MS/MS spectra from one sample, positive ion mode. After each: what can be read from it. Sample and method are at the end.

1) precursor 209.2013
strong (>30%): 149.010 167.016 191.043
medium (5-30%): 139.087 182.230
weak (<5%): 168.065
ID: The ion is C13H25N2+. A better scan would help confirm this. Some main peaks are unassigned, so the spectrum may be mixed. Retention 70.8 min.

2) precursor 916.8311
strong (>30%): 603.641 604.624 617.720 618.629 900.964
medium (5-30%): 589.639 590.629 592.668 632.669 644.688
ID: Best ion formula, uncertain: C58H110NO6+. Retention 72.4 min.

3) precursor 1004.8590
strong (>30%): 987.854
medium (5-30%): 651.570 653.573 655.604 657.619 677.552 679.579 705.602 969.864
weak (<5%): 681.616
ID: Best ion formula, uncertain: C65H114NO6+. Retention 72.1 min.

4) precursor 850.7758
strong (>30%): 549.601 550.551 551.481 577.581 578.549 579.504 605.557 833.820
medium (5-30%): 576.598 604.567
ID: Best ion formula, uncertain: C53H102NO6+. The selected precursor is its M+2 isotope peak. Retention 71.3 min.

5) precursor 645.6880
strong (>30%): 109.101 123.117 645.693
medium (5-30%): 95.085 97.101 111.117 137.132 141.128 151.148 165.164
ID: By mass alone: 165.164 C12H21+, 151.148 C11H19+, 141.128 C9H17O+, 137.132 C10H17+, 123.117 C9H15+, 111.117 C8H15+, 109.101 C8H13+, 97.101 C7H13+, 95.085 C7H11+. Candidate ion formulas, none certain: C45H89O+ (94% of fragment height). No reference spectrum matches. Retention 71.7 min.

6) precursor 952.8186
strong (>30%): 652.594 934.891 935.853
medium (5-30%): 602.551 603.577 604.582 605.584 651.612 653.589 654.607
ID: Best ion formula, uncertain: C61H108NO6+. The selected precursor is its M+2 isotope peak. Retention 71.2 min.

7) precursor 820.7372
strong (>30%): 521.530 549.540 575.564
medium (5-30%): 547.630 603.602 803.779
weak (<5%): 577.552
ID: Best ion formula, uncertain: C51H98NO6+. Retention 70.5 min.

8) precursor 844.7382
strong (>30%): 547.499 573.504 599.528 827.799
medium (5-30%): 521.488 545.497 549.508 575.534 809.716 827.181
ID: Best ion formula, uncertain: C53H98NO6+. Retention 70.0 min.

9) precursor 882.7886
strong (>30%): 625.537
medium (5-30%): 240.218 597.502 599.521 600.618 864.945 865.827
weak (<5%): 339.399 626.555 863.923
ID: Best ion formula, uncertain: C57H104NO5+. A better scan would help confirm this. Some main peaks are unassigned, so the spectrum may be mixed. Retention 72.4 min.

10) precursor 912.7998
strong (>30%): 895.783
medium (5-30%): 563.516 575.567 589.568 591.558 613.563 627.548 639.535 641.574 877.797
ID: The ion is C58H106NO6+. Retention 71.4 min.

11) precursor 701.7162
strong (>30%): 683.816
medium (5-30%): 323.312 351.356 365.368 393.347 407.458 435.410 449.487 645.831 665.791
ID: Best ion formula, uncertain: C48H93O2+. A better scan would help confirm this. Some main peaks are unassigned, so the spectrum may be mixed. Retention 69.9 min.

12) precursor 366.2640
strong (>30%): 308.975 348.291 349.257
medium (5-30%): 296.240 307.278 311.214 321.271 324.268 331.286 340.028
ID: Best ion formula, uncertain: C21H36NO4+. A better scan would help confirm this. Retention 71.1 min.

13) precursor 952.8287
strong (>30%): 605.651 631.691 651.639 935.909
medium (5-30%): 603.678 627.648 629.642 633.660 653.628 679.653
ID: Best ion formula, uncertain: C61H110NO6+. A better scan would help confirm this. Retention 72.2 min.

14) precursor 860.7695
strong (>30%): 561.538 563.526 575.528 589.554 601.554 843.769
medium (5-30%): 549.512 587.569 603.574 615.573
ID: Best ion formula, uncertain: C54H102NO6+. (p = 0.84). Retention 71.1 min.
Peaks: 843.769 C54H101NO5+•; 615.573 C41H75O3+; 603.574 C40H75O3+; 601.554 C40H73O3+; 589.554 C39H73O3+; 575.528 C37H69NO3+•

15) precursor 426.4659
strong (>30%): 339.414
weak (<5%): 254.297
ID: The ion is C28H60NO+. A better scan would help confirm this. Some main peaks are unassigned, so the spectrum may be mixed. Retention 69.0 min.

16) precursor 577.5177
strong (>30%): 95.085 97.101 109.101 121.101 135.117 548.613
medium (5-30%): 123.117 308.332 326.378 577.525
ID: C37H69O4+; most likely C37H70O5 as [M+H-H2O]+. No structure assigned. Class: Glycerolipids. (p = 0.90). Retention 71.5 min.
Peaks: 577.525 C37H69O4+ precursor; 135.117 C10H15+; 123.117 C9H15+; 121.101 C9H13+; 109.101 C8H13+; 97.101 C7H13+; 95.085 C7H11+

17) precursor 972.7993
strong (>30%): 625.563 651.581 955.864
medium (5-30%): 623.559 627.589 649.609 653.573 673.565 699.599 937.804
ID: Best ion formula, uncertain: C63H106NO6+. (p = 0.70). Retention 70.4 min.
Peaks: 673.565 C42H75NO5+•; 627.589 C39H79O5+; 623.559 C39H75O5+

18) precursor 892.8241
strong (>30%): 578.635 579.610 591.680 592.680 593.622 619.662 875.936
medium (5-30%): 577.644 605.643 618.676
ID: Best ion formula, uncertain: C56H108NO6+. The selected precursor is its M+2 isotope peak. Retention 72.4 min.

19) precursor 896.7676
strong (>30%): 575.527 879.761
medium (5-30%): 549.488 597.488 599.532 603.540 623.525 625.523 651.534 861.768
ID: The ion is C57H102NO6+. Retention 70.5 min.

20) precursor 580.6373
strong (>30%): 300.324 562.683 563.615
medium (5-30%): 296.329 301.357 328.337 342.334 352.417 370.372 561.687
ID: Best ion formula, uncertain: C39H82NO+. Retention 68.9 min.

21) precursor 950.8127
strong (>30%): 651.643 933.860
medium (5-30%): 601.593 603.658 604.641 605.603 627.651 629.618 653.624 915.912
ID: Best ion formula, uncertain: C61H108NO6+. Retention 71.2 min.

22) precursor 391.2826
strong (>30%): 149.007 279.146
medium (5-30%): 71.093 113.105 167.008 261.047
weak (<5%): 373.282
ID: Best ion formula, uncertain: C22H40NaO4+. A better scan would help confirm this. Some main peaks are unassigned, so the spectrum may be mixed. Retention 69.0 min.

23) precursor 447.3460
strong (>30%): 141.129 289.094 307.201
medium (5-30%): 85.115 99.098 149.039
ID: Best ion formula, uncertain: C28H47O4+. Some main peaks are unassigned, so the spectrum may be mixed. Retention 69.4 min.

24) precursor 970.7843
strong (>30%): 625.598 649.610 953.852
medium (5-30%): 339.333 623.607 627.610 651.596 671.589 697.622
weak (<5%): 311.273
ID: Best ion formula, uncertain: C63H104NO6+. A better scan would help confirm this. (p = 0.81). Retention 70.1 min.
Peaks: 649.610 C42H81O4+; 311.273 C23H35+

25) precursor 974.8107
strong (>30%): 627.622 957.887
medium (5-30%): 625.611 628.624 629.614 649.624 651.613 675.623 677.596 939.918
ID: Best ion formula, uncertain: C63H108NO6+. A better scan would help confirm this. Retention 70.8 min.

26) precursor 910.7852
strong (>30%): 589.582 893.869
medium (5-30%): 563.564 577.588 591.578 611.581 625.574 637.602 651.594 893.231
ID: Best ion formula, uncertain: C58H104NO6+. Class: Glycerolipids. (p = 0.86). Retention 71.0 min.
Peaks: 651.594 C41H79O5+; 625.574 C39H77O5+

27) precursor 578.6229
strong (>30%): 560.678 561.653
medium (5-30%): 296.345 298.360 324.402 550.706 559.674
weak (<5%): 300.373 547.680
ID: Best ion formula, uncertain: C39H80NO+. A better scan would help confirm this. Retention 69.3 min.

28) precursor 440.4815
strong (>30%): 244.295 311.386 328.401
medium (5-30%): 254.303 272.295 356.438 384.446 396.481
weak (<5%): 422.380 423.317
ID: The ion is C29H62NO+. A better scan would help confirm this. Some main peaks are unassigned, so the spectrum may be mixed. Retention 69.6 min.

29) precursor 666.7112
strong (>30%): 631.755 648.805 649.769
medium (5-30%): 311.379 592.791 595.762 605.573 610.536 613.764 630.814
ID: Best ion formula, uncertain: C44H92NO2+. Some main peaks are unassigned, so the spectrum may be mixed. Retention 68.8 min.

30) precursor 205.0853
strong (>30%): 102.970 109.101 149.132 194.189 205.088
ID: Best ion formula, uncertain: C12H13O3+. Retention 70.5 min.

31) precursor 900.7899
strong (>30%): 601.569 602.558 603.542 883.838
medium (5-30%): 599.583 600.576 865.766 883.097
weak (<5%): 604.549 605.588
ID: The ion is C57H104NO6+. The selected precursor is its M+2 isotope peak. Retention 70.9 min.

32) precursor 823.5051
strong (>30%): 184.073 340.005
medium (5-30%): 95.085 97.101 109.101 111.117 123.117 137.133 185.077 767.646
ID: By mass alone: 137.133 C10H17+, 123.117 C9H15+, 111.117 C8H15+, 109.101 C8H13+, 97.101 C7H13+, 95.085 C7H11+. Formula: undetermined. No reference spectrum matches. Retention 68.9 min.

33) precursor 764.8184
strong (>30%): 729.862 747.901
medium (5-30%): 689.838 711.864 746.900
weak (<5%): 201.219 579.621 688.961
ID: Best ion formula, uncertain: C51H106NO2+. A better scan would help confirm this. Some main peaks are unassigned, so the spectrum may be mixed. Retention 71.8 min.

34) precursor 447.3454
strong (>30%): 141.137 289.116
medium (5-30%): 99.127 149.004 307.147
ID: Best ion formula, uncertain: C28H47O4+. A better scan would help confirm this. Some main peaks are unassigned, so the spectrum may be mixed. Retention 70.5 min.

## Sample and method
Organism: Homo sapiens
Mass spectrometer: LTQ Orbitrap Velos
Preparation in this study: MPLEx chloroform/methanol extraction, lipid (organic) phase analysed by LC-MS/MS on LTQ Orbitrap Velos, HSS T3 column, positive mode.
Sample metadata: time: 24 h; method: lipidomics, positive mode, HSS T3 column, LTQ Orbitrap Velos; material: primary human microvascular endothelial cells; extract: MPLEx chloroform phase (lipids); treatment: icMERS-CoV infection
Project: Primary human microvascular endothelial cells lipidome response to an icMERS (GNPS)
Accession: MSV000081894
